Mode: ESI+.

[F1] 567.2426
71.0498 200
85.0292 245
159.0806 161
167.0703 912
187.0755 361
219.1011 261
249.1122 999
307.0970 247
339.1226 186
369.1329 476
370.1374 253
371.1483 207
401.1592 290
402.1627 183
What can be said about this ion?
Low-mass fragments fit 85.0292 C4H5O2+, 71.0498 C4H7O+. No formula scored well. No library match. Observed at 2.1 min.

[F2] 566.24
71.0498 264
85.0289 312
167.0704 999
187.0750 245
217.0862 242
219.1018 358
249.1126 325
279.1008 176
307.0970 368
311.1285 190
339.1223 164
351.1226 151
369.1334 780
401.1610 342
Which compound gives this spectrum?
Low-mass fragments fit 85.0289 C4H5O2+, 71.0498 C4H7O+. No formula scored well. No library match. Observed at 2.1 min.

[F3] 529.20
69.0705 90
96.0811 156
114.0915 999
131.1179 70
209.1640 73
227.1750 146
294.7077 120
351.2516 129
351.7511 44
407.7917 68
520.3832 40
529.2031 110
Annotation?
Low-mass fragments fit 131.1179 C6H15N2O+, 114.0915 C6H12NO+, 96.0811 C6H10N+, 69.0705 C5H9+. No formula scored well. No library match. Observed at 2.2 min.

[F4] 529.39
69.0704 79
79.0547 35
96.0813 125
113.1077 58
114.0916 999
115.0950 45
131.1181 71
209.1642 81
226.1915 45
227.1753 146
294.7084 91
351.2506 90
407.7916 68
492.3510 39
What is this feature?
Low-mass fragments fit 131.1181 C6H15N2O+, 114.0916 C6H12NO+, 113.1077 C6H13N2+, 96.0813 C6H10N+, 69.0704 C5H9+. No formula scored well. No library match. Observed at 2.2 min.

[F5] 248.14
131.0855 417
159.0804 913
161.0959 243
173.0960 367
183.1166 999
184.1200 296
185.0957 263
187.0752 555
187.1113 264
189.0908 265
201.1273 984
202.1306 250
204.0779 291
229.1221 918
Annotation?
Low-mass fragments fit 131.0855 C10H11+. No formula scored well. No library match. Observed at 2.2 min.

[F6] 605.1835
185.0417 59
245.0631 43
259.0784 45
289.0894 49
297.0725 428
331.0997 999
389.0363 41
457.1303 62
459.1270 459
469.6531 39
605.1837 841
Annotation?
No formula scored well. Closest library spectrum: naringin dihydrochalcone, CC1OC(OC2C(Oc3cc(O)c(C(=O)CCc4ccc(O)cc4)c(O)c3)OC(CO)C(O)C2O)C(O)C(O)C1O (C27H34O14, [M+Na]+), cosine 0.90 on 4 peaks; too weak to name it. Observed at 2.2 min.

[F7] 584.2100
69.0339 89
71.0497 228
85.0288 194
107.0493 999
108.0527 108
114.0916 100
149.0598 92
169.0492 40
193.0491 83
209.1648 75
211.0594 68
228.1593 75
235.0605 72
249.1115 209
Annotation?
Low-mass fragments fit 114.0916 C6H12NO+, 107.0493 C7H7O+, 85.0288 C4H5O2+, 71.0497 C4H7O+, 69.0339 C4H5O+. No formula scored well. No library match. Observed at 2.2 min.

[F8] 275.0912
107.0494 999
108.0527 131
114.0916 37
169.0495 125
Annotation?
Low-mass fragments fit 107.0494 C7H7O+. No formula scored well. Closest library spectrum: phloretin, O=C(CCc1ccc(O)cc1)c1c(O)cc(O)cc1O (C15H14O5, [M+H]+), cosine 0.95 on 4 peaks; too weak to name it. Observed at 2.2 min.

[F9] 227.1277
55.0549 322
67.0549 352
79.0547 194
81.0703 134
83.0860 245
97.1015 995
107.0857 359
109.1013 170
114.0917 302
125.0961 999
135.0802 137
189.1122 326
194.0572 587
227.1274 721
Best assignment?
Low-mass fragments fit 125.0961 C8H13O+, 109.1013 C8H13+, 107.0857 C8H11+, 97.1015 C7H13+, 83.0860 C6H11+, 81.0703 C6H9+, 79.0547 C6H7+, 67.0549 C5H7+, 55.0549 C4H7+. No formula scored well. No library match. Observed at 2.3 min.

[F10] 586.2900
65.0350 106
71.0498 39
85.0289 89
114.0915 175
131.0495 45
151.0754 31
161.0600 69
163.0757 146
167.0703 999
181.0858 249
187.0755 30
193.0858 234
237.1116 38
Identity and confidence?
Low-mass fragments fit 114.0915 C6H12NO+, 85.0289 C4H5O2+. No formula scored well. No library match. Observed at 2.3 min.

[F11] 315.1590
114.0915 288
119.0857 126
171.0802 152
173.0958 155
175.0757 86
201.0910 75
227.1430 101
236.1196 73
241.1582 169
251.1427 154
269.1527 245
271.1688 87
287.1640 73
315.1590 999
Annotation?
Low-mass fragments fit 119.0857 C9H11+, 114.0915 C6H12NO+. No formula scored well. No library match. Observed at 2.3 min.

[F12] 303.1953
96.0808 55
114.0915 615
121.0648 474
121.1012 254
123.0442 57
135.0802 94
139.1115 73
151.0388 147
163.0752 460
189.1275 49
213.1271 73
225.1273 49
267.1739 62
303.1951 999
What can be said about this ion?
Low-mass fragments fit 123.0442 C7H7O2+, 121.0648 C8H9O+, 114.0915 C6H12NO+, 96.0808 C6H10N+. No formula scored well. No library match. Observed at 2.6 min.

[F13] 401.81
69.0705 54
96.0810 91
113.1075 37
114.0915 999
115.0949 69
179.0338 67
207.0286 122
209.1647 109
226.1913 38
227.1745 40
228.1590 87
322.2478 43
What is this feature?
Low-mass fragments fit 114.0915 C6H12NO+, 96.0810 C6H10N+, 69.0705 C5H9+. No formula scored well. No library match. Observed at 2.6 min.

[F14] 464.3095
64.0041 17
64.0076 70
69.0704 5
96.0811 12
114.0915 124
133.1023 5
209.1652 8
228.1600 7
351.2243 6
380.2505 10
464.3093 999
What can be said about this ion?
Low-mass fragments fit 114.0915 C6H12NO+, 96.0811 C6H10N+. No formula scored well. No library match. Observed at 2.7 min.

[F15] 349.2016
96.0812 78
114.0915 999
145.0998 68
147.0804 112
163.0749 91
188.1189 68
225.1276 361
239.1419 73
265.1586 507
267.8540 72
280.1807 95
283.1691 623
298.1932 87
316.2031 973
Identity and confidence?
Low-mass fragments fit 114.0915 C6H12NO+, 96.0812 C6H10N+. No formula scored well. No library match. Observed at 2.7 min.

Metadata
Sample origin: Euphorbiaceae
Acquired on: Q-Exactive Plus
Preparation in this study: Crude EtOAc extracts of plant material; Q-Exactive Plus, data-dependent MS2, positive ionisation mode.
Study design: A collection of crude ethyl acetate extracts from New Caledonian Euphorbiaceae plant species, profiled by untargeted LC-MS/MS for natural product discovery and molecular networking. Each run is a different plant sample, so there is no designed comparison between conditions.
Sample metadata: method: Q-Exactive Plus, ddMS2, positive mode; setting: New Caledonia; material: plant crude extract; extract: ethyl acetate
Dataset: New Caledonian Euphorbiaceae part1
